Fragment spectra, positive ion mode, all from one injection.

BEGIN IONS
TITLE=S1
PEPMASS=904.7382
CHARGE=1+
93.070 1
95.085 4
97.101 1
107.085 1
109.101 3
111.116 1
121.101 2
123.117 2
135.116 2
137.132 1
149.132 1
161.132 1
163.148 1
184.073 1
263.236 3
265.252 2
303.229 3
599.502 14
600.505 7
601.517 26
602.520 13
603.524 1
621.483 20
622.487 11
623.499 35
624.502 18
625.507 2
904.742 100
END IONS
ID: Best ion formula, uncertain: C57H100NaO6+. RT 69.2 min.

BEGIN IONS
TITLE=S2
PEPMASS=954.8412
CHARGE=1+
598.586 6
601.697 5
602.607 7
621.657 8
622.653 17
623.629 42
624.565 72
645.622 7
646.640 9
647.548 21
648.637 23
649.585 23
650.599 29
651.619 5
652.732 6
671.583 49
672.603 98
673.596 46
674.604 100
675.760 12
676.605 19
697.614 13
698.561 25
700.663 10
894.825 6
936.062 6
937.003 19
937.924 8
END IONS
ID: Best ion formula, uncertain: C61H112NO6+. Confidence 0.89. RT 69.1 min.
Peak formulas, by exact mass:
- m/z 623.629 C41H83O3+
- m/z 647.548 C40H73NO5+•
- m/z 650.599 C45H78O2+•
- m/z 671.583 C43H77NO4+•
- m/z 672.603 C44H80O4+•
- m/z 673.596 C43H79NO4+•
- m/z 674.604 C43H80NO4+
- m/z 697.614 C46H81O4+
- m/z 894.825 C59H108NO4+ (loss of C2H4O2)

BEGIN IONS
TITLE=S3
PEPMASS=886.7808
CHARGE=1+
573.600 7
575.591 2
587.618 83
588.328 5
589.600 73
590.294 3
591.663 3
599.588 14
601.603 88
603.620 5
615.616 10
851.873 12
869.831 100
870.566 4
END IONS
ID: Best ion formula, uncertain: C56H104NO6+. RT 69.5 min.

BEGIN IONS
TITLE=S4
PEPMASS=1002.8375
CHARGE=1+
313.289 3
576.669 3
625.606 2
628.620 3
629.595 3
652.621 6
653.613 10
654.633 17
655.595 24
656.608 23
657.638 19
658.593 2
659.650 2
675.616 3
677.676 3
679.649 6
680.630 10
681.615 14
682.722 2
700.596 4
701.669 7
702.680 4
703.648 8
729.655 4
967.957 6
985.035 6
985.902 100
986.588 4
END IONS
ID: Best ion formula, uncertain: C65H110NO6+. What was isolated is the M+2 isotope of that ion. RT 69.7 min.

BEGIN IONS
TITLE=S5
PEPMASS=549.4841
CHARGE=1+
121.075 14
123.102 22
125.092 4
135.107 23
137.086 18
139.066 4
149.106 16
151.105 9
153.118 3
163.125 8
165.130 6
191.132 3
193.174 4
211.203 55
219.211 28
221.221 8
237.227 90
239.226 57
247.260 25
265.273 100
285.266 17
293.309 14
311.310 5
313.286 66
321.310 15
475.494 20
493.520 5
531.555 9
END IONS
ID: Composition C35H65O4+; not identified further. This scan alone may not settle the call. Some main peaks are unassigned, so the spectrum may be mixed. RT 69.8 min.

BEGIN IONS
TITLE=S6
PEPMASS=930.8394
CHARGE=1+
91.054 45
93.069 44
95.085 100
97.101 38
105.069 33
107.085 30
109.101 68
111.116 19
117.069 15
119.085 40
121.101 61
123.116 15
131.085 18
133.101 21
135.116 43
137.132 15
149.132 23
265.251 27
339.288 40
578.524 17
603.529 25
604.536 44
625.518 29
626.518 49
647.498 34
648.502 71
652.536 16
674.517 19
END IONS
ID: Best ion formula, uncertain: C59H112NO6+. Confidence 0.54. RT 69.8 min.
Peak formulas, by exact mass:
- m/z 91.054 C7H7+
- m/z 93.069 C7H9+
- m/z 95.085 C7H11+
- m/z 97.101 C7H13+
- m/z 105.069 C8H9+
- m/z 107.085 C8H11+
- m/z 109.101 C8H13+
- m/z 111.116 C8H15+
- m/z 117.069 C9H9+
- m/z 119.085 C9H11+
- m/z 121.101 C9H13+
- m/z 123.116 C9H15+
- m/z 131.085 C10H11+
- m/z 133.101 C10H13+
- m/z 135.116 C10H15+
- m/z 137.132 C10H17+
- m/z 149.132 C11H17+
- m/z 265.251 C18H33O+
- m/z 339.288 C21H39O3+
- m/z 603.529 C39H71O4+

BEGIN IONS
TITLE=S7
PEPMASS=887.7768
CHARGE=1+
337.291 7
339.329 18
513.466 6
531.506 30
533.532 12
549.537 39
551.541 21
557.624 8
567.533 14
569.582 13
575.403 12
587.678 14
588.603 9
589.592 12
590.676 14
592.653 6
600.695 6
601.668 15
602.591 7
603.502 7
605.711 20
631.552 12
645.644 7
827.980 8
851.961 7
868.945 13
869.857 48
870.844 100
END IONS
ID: Best ion formula, uncertain: C55H103N2O6+. Another ion of the same compound would help confirm this. RT 69.0 min.

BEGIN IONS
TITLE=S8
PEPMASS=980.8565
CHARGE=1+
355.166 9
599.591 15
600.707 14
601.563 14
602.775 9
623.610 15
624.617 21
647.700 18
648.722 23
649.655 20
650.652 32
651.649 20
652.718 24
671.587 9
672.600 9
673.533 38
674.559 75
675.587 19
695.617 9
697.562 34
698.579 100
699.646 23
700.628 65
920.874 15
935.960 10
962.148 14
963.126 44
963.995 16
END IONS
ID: Best ion formula, uncertain: C63H114NO6+. RT 69.2 min.

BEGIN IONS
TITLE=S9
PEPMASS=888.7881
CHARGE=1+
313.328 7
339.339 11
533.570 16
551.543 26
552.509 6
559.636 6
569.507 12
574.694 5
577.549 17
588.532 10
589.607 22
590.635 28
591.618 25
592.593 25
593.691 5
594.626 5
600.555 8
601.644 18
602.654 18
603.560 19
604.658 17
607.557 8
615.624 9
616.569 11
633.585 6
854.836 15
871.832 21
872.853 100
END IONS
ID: Best ion formula, uncertain: C56H104NO6+. What was isolated is the M+2 isotope of that ion. RT 69.8 min.

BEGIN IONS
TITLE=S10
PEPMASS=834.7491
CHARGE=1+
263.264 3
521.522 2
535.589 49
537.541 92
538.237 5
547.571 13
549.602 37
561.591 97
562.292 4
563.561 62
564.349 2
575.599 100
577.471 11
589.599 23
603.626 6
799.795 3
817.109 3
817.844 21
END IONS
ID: Composition C52H100NO6+; not identified further. This scan alone may not settle the call. RT 69.4 min.

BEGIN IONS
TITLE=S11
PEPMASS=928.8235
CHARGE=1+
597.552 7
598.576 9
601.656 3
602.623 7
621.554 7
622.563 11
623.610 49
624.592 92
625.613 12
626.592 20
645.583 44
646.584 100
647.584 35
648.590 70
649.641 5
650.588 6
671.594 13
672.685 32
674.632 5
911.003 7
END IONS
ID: Best ion formula, uncertain: C59H110NO6+. This scan alone may not settle the call. Confidence 0.84. RT 69.1 min.
Peak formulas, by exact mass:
- m/z 598.576 C37H76NO4+
- m/z 602.623 C41H80NO+
- m/z 622.563 C43H74O2+•
- m/z 623.610 C44H79O+
- m/z 624.592 C39H78NO4+
- m/z 646.584 C42H78O4+•
- m/z 647.584 C41H77NO4+•
- m/z 648.590 C41H78NO4+
- m/z 671.594 C44H79O4+

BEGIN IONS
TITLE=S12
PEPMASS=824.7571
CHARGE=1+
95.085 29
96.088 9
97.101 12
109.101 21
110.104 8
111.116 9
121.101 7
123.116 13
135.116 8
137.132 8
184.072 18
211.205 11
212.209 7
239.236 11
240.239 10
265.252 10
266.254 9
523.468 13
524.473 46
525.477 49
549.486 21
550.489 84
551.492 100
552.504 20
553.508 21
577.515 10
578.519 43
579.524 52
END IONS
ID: Best ion formula, uncertain: C51H100NO6+. What was isolated is the M+2 isotope of that ion. RT 69.7 min.

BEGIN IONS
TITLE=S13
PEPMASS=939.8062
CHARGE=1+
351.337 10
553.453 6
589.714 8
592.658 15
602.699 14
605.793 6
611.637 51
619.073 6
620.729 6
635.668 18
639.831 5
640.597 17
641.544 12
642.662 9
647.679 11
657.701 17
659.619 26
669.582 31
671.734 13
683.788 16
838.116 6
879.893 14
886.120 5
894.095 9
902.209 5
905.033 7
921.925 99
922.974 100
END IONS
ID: Best ion formula, uncertain: C59H107N2O6+. Another ion of the same compound would help confirm this. RT 69.2 min.

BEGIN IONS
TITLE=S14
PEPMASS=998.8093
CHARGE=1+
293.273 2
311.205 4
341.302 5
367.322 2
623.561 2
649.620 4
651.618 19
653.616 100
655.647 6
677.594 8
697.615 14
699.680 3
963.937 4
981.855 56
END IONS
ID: Composition C65H108NO6+; not identified further. This scan alone may not settle the call. RT 69.3 min.

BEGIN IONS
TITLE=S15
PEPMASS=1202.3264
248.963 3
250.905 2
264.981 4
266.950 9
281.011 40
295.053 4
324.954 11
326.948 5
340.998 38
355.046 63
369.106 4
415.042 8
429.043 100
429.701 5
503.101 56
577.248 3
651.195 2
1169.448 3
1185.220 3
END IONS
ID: Reads as siloxane background ion. This scan alone may not settle the call. Confidence 0.93. RT 68.8 min.

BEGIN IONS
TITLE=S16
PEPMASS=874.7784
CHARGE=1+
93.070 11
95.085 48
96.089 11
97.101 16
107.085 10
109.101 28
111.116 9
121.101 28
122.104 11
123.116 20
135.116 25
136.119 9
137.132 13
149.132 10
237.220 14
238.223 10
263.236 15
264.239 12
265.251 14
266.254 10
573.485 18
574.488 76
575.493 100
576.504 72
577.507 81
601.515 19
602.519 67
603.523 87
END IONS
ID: Composition C55H104NO6+; not identified further. Confidence 0.92. RT 69.0 min.
Peak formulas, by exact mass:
- m/z 93.070 C7H9+
- m/z 95.085 C7H11+
- m/z 97.101 C7H13+
- m/z 107.085 C8H11+
- m/z 109.101 C8H13+
- m/z 111.116 C8H15+
- m/z 121.101 C9H13+
- m/z 123.116 C9H15+
- m/z 135.116 C10H15+
- m/z 137.132 C10H17+
- m/z 149.132 C11H17+
- m/z 237.220 C16H29O+
- m/z 263.236 C18H31O+
- m/z 265.251 C18H33O+
- m/z 573.485 C37H65O4+
- m/z 577.507 C36H67NO4+•
- m/z 601.515 C39H69O4+
- m/z 603.523 C38H69NO4+•

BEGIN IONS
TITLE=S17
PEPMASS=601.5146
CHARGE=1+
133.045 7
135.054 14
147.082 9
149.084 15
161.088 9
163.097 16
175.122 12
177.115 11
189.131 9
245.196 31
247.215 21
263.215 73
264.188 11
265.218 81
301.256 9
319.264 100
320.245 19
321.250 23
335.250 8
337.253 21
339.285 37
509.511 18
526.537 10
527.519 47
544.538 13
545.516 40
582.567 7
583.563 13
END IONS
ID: Best ion formula, uncertain: C39H69O4+. This scan alone may not settle the call. RT 69.3 min.

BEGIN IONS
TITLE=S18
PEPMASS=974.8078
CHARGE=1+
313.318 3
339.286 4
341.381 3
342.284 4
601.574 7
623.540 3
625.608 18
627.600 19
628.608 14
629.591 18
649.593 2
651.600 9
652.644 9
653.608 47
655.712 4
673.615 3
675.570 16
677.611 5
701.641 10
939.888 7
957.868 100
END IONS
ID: Composition C63H108NO6+; not identified further. This scan alone may not settle the call. RT 69.4 min.

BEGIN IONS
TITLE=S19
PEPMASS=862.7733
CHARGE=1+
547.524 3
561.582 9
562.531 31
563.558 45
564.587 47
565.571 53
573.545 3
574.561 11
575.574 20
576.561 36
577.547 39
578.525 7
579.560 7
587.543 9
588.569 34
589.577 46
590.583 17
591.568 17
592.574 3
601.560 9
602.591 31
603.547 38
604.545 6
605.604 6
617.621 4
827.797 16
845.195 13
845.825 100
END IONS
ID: Best ion formula, uncertain: C54H102NO6+. What was isolated is the M+2 isotope of that ion. RT 69.6 min.

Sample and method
Species: Mus musculus
Acquired on: LTQ Orbitrap Velos Pro
Study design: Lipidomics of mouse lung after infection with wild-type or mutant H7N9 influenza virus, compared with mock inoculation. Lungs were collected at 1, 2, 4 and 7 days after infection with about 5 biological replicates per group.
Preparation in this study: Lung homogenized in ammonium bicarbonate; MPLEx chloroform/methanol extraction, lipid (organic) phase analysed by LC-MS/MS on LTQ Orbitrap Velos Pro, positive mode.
Material: lung
Method: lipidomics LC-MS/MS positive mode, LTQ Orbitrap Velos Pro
Time: 7 days
Project: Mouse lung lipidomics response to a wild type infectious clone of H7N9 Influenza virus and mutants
